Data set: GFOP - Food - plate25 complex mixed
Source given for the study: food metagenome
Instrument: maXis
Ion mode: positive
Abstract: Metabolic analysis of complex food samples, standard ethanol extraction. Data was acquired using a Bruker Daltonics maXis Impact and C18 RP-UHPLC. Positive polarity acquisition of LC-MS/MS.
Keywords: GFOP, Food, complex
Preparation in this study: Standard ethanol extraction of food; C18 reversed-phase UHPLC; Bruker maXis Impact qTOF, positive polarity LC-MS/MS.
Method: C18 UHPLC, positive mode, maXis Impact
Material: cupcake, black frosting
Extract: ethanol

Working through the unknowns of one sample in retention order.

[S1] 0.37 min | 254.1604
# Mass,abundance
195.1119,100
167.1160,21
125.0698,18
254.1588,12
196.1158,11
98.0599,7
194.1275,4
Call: Tentatively Verpacamide A, NC(N)=NCCCC1NC(=O)C2CCCN2C1=O or a related isomer (C11H19N5O2, [M+H]+).
Possible structures for C11H19N5O2 [M+H]+ (probability): Verpacamide A, NC(N)=NCCCC1NC(=O)C2CCCN2C1=O, p=0.59; not listed, p=0.41
Peak assignments: 98.0599: C5H8NO+ (C6H12N4O lost); 125.0698: C6H9N2O+ (C5H11N3O lost); 167.1160: C7H13N5+•; 195.1119: C10H15N2O2+ (CH5N3 lost); 254.1588: precursor

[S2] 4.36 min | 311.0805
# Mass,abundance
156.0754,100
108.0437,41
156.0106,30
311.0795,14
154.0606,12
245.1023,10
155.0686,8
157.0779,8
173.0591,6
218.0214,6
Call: [M+H]+ of C12H14N4O4S, probably Sulfadimethoxine, COc1cc(NS(=O)(=O)c2ccc(N)cc2)nc(OC)n1. Likely class: Benzene and substituted derivatives.
Possible structures for C12H14N4O4S [M+H]+ (probability): Sulfadimethoxine, COc1cc(NS(=O)(=O)c2ccc(N)cc2)nc(OC)n1, p=0.78; sulphamoprine, COc1cc(OC)nc(NS(=O)(=O)c2ccc(N)cc2)n1, p=0.09; Sulfadoxine, COc1ncnc(NS(=O)(=O)c2ccc(N)cc2)c1OC, p=0.05; not listed, p=0.08
Peak assignments: 108.0437: C6H6NO+; 154.0606: C6H8N3O2+ (C6H7NO2S lost); 156.0106: C6H6NO2S+ (C6H9N3O2 lost); 156.0754: C6H10N3O2+ (C6H5NO2S lost); 218.0214: C6H8N3O4S+ (C6H7N lost); 245.1023: C12H13N4O2+ (H2O2S lost); 311.0795: precursor

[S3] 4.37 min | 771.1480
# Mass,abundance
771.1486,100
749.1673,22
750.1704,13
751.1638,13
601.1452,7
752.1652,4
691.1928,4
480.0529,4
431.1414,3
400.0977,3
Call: Composition C37H36N2NaO9S3+; not identified further. Another ion of the same compound would help confirm this.

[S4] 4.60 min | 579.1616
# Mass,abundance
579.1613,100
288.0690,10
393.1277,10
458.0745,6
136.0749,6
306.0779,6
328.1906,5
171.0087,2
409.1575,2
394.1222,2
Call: Composition C30H31N2O6S2+; not identified further. Likely class: Benzene and substituted derivatives.
Possible structures for C30H31N2O6S2 [M]+ (probability): CCNc1ccc(C(=C2C=CC(=[N+](CC)Cc3cccc(S(=O)(=O)O)c3)C=C2)c2ccccc2S(=O)(=O)O)cc1, p=0.30; not listed, p=0.70
Peak assignments: 136.0749: C8H10NO+; 288.0690: C15H14NO3S+; 306.0779: C15H16NO4S+; 328.1906: C20H26NO3+; 579.1613: precursor

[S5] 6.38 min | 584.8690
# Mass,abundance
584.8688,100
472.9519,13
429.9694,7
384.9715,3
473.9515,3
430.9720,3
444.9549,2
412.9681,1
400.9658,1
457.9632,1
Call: Likely inorganic or metal-containing ion.

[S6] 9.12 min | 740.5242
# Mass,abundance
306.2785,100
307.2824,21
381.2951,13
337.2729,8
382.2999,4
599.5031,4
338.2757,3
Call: Tentatively LNAPE 18:2/N-18:2, CCCCCC=CCC=CCCCCCCCC(=O)NCCOP(=O)(O)OCC(O)COC(=O)CCCCCCCC=CCC=CCCCCC or a related isomer (C41H74NO8P, [M+H]+). Likely class: Glycerophospholipids.
Possible structures for C41H74NO8P [M+H]+ (probability): LNAPE 18:2/N-18:2, CCCCCC=CCC=CCCCCCCCC(=O)NCCOP(=O)(O)OCC(O)COC(=O)CCCCCCCC=CCC=CCCCCC, p=0.62; not listed, p=0.38
Peak assignments: 306.2785: C20H36NO+; 337.2729: C21H37O3+

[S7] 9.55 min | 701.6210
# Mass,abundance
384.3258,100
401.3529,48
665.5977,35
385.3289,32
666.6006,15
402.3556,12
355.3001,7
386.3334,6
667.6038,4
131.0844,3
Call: Tentative composition C44H81N2O4+. Likely class: Fatty Acyls.
Possible structures for C44H80N2O4 [M+H]+ (probability): CCCCCCC(O)CCCCCCCCCCC(=O)NCc1cccc(CNC(=O)CCCCCCCCCCC(O)CCCCCC)c1, p=0.28; CCCCCCC(O)CCCCCCCCCCC(=O)NCc1ccc(CNC(=O)CCCCCCCCCCC(O)CCCCCC)cc1, p=0.17; CCCCCCCC(O)CCCCCCCCCC(=O)NCc1cccc(CNC(=O)CCCCCCCCCC(O)CCCCCCC)c1, p=0.03; not listed, p=0.52
Peak assignments: 355.3001: C25H39O+; 384.3258: C26H42NO+; 401.3529: C26H45N2O+; 665.5977: C44H77N2O2+ (2 H2O lost)

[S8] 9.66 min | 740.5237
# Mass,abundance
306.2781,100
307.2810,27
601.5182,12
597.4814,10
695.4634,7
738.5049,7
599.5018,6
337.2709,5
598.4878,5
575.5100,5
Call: Likely LNAPE 18:2/N-18:2, CCCCCC=CCC=CCCCCCCCC(=O)NCCOP(=O)(O)OCC(O)COC(=O)CCCCCCCC=CCC=CCCCCC or a close isomer (C41H74NO8P, [M+H]+). Likely class: Glycerophospholipids.
Possible structures for C41H74NO8P [M+H]+ (probability): LNAPE 18:2/N-18:2, CCCCCC=CCC=CCCCCCCCC(=O)NCCOP(=O)(O)OCC(O)COC(=O)CCCCCCCC=CCC=CCCCCC, p=0.76; not listed, p=0.24
Peak assignments: 306.2781: C20H36NO+; 337.2709: C21H37O3+; 599.5018: C39H67O4+ (C2H8NO4P lost); 601.5182: C39H69O4+ (C2H6NO4P lost); 695.4634: C39H68O8P+ (C2H7N lost)

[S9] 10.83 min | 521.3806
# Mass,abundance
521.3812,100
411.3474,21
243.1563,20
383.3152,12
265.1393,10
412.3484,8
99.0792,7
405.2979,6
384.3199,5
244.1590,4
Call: Tentative composition C29H54NaO6+.
Peak assignments: 99.0792: C6H11O+; 243.1563: C11H24NaO4+; 265.1393: C13H22NaO4+; 383.3152: C23H43O4+ (C6H11NaO2 lost); 405.2979: C23H42NaO4+ (C6H12O2 lost); 411.3474: C25H47O4+ (C4H7NaO2 lost); 521.3812: precursor

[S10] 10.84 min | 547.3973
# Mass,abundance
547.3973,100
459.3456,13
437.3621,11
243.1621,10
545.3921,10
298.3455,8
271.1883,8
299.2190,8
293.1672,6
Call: Tentative composition C31H56NaO6+.
Peak assignments: 437.3621: C27H49O4+ (C4H7NaO2 lost)

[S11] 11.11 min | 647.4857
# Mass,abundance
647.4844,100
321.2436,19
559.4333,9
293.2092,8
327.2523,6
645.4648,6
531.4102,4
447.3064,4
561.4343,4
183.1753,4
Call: Tentative composition C37H68NaO7+.
Peak assignments: 321.2436: C20H33O3+; 327.2523: C19H35O4+; 447.3064: C25H44NaO5+; 647.4844: precursor

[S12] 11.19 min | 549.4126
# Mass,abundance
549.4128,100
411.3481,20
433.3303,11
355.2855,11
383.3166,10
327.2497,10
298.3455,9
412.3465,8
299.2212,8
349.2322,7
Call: Tentative composition C31H58NaO6+.
Peak assignments: 299.2212: C17H31O4+; 349.2322: C19H34NaO4+; 355.2855: C21H39O4+ (C10H19NaO2 lost); 383.3166: C23H43O4+ (C8H15NaO2 lost); 411.3481: C25H47O4+ (C6H11NaO2 lost); 433.3303: C25H46NaO4+ (C6H12O2 lost); 549.4128: precursor

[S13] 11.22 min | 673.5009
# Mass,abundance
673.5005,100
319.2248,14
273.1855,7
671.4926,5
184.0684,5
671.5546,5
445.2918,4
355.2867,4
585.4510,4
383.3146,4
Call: Tentative composition C39H70NaO7+.
Peak assignments: 273.1855: C18H25O2+; 445.2918: C25H42NaO5+; 673.5005: precursor

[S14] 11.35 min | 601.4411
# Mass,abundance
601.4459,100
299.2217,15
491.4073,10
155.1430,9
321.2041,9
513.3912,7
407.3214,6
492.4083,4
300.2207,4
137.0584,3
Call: Tentative composition C35H62NaO6+.
Peak assignments: 137.0584: C8H9O2+; 155.1430: C10H19O+; 299.2217: C17H31O4+; 601.4459: precursor

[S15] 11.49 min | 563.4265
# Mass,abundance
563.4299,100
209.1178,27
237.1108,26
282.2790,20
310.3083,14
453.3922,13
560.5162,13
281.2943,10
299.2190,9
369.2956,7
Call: Tentative composition C32H60NaO6+. A better scan would help confirm this.

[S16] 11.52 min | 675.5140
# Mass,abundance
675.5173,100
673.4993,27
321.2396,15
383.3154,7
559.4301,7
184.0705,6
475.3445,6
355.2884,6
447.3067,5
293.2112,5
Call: Tentative composition C39H72NaO7+. A better scan would help confirm this.
Peak assignments: 293.2112: C18H29O3+; 383.3154: C23H43O4+; 447.3067: C25H44NaO5+; 559.4301: C33H60NaO5+ (C6H12O2 lost); 675.5173: precursor

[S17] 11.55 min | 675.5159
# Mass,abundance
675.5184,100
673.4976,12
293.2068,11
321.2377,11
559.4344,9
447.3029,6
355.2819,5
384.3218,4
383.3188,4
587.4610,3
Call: Tentative composition C39H72NaO7+. Likely class: Glycerolipids. A better scan would help confirm this.
Peak assignments: 293.2068: C16H30NaO3+; 321.2377: C18H34NaO3+; 559.4344: C33H60NaO5+ (C6H12O2 lost); 675.5184: precursor

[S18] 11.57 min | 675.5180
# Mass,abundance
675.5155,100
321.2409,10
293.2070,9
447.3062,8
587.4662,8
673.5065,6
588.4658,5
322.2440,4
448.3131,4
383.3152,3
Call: Tentative composition C39H72NaO7+.
Peak assignments: 293.2070: C16H30NaO3+; 383.3152: C23H43O4+; 447.3062: C25H44NaO5+; 675.5155: precursor

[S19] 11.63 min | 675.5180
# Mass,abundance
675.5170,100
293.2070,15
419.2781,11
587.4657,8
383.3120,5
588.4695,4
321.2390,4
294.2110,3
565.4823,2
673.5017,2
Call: Tentative composition C39H72NaO7+.
Peak assignments: 293.2070: C16H30NaO3+; 321.2390: C18H34NaO3+; 419.2781: C23H40NaO5+; 675.5170: precursor

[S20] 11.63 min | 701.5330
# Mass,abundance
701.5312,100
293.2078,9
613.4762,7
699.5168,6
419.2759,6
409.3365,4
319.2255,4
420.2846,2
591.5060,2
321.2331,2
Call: Tentative composition C41H74NaO7+.
Peak assignments: 293.2078: C16H30NaO3+; 591.5060: C39H68NaO2+ (C2H6O5 lost); 613.4762: C37H66NaO5+ (C4H8O2 lost); 701.5312: precursor

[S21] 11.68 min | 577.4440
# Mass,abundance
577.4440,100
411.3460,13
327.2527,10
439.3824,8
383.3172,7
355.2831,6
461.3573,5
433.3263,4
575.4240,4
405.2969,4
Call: Tentative composition C33H62NaO6+.
Peak assignments: 327.2527: C19H35O4+; 405.2969: C23H42NaO4+ (C10H20O2 lost); 433.3263: C25H46NaO4+ (C8H16O2 lost); 461.3573: C27H50NaO4+ (C6H12O2 lost); 577.4440: precursor

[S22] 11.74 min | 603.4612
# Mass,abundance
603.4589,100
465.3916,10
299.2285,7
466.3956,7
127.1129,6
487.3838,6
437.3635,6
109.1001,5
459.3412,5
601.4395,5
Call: Tentative composition C35H64NaO6+.
Peak assignments: 109.1001: C8H13+; 437.3635: C27H49O4+ (C8H15NaO2 lost); 459.3412: C27H48NaO4+ (C8H16O2 lost); 603.4589: precursor

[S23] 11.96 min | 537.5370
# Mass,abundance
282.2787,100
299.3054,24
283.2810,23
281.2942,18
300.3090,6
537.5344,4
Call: Tentatively N-[2-(hexadecanoylamino)ethyl]hexadecanamide, CCCCCCCCCCCCCCCC(=O)NCCNC(=O)CCCCCCCCCCCCCCC or a related isomer (C34H68N2O2, [M+H]+). Likely class: Fatty Acyls.
Possible structures for C34H68N2O2 [M+H]+ (probability): N-[2-(hexadecanoylamino)ethyl]hexadecanamide, CCCCCCCCCCCCCCCC(=O)NCCNC(=O)CCCCCCCCCCCCCCC, p=0.68; not listed, p=0.32
Peak assignments: 281.2942: C18H37N2+; 282.2787: C18H36NO+; 299.3054: C18H39N2O+; 537.5344: precursor

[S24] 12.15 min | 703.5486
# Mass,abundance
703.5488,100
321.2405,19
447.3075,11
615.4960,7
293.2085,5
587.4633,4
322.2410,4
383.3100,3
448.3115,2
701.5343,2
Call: Tentative composition C41H76NaO7+.
Peak assignments: 383.3100: C21H44NaO4+; 447.3075: C25H44NaO5+; 587.4633: C35H64NaO5+ (C6H12O2 lost); 703.5488: precursor

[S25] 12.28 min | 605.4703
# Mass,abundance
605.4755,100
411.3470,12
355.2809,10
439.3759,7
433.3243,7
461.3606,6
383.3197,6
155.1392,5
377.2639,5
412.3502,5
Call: Tentative composition C35H66NaO6+.
Peak assignments: 377.2639: C21H38NaO4+; 411.3470: C25H47O4+ (C10H19NaO2 lost); 433.3243: C25H46NaO4+ (C10H20O2 lost); 461.3606: C27H50NaO4+ (C8H16O2 lost); 605.4755: precursor

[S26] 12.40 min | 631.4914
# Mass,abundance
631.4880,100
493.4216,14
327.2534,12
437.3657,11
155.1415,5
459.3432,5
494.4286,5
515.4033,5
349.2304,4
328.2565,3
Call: Tentative composition C37H68NaO6+.
Peak assignments: 155.1415: C10H19O+; 327.2534: C19H35O4+; 459.3432: C27H48NaO4+ (C10H20O2 lost); 515.4033: C31H56NaO4+ (C6H12O2 lost); 631.4880: precursor

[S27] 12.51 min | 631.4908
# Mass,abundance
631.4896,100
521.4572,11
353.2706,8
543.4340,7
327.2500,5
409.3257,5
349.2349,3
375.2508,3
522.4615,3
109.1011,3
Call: C37H68NaO6+; most likely C37H68O6 as [M+Na]+. No structure assigned. Likely class: Glycerolipids. A better scan would help confirm this.
Peak assignments: 109.1011: C8H13+; 375.2508: C21H36NaO4+; 409.3257: C23H46NaO4+; 521.4572: C33H61O4+ (C4H7NaO2 lost); 543.4340: C33H60NaO4+ (C4H8O2 lost); 631.4896: precursor

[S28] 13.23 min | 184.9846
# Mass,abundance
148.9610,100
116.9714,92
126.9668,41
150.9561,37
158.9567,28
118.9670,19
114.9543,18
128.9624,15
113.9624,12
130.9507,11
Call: Likely inorganic or metal-containing ion.
